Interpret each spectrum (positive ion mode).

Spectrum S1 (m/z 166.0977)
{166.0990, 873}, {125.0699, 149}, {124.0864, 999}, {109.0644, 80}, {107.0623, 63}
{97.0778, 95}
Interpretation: Neutral losses: C2H2O to 124.0864. Fragments with one fitting formula: 124.0864 C6H10N3+. Candidate ion formulas, none certain: C8H12N3O+, score 0.47. It comes off at 8.7 min.

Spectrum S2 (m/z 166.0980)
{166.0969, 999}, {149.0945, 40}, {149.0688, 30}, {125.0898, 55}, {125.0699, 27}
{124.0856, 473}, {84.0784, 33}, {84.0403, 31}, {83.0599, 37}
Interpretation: Best ion formula, uncertain: C8H12N3O+. This scan alone may not settle the call. It comes off at 8.9 min.

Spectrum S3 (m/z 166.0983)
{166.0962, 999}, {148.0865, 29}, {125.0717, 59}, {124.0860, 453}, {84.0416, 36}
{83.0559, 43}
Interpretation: Assigned ions: 148.0865 C8H10N3+, 124.0860 C6H10N3+. C8H12N3O+; most likely C8H11N3O as [M+H]+. No structure assigned. It comes off at 8.8 min.
Candidates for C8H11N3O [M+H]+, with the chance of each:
N-(2,4-diaminophenyl)acetamide, CC(=O)Nc1ccc(N)cc1N, p=0.06
CC(=O)Nc1ccc(C)c(N)n1 (in silico), p=0.05
CC(=O)Nc1nc(N)ccc1C (in silico), p=0.04
CC(=O)Nc1cc(C)cc(N)n1 (in silico), p=0.04
not listed, p=0.81

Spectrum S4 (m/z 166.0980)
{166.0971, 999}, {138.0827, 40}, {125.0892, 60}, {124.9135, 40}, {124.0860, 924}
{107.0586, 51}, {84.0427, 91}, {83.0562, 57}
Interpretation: C8H12N3O+; most likely C8H11N3O as [M+H]+. No structure assigned. This scan alone may not settle the call. It comes off at 8.8 min.

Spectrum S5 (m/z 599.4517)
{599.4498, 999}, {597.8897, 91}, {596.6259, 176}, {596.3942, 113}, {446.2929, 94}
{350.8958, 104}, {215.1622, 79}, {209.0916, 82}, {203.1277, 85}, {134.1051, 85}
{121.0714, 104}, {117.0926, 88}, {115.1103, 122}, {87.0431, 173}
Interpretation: Best ion formula, uncertain: C32H64NaO8+. This ion alone may not settle the call. It comes off at 8.7 min.

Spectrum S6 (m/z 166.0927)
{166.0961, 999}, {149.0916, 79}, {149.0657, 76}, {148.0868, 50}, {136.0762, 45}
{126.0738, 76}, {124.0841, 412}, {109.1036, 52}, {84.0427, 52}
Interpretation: Neutral losses: NH3 to 149.0657. Fragments with one fitting formula: 149.0916 C5H13N2O3+. It comes off at 8.7 min.

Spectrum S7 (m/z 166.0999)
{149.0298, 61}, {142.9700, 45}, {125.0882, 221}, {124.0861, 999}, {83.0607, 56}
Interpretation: Not annotated. It comes off at 8.9 min.

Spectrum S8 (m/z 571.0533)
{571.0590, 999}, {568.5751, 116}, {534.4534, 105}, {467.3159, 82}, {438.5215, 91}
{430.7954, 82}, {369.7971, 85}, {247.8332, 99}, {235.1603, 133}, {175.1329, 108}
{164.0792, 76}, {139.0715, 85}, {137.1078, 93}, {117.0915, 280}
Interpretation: Fragments with one fitting formula: 137.1078 C8H13N2+, 117.0915 C6H13O2+. It comes off at 8.8 min.

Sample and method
Sample origin: Homo sapiens
MS platform: maXis impact HD
Run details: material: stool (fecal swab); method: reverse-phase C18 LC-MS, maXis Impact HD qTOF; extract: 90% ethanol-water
Title: American Gut Phase 1 - Metabolomics
MassIVE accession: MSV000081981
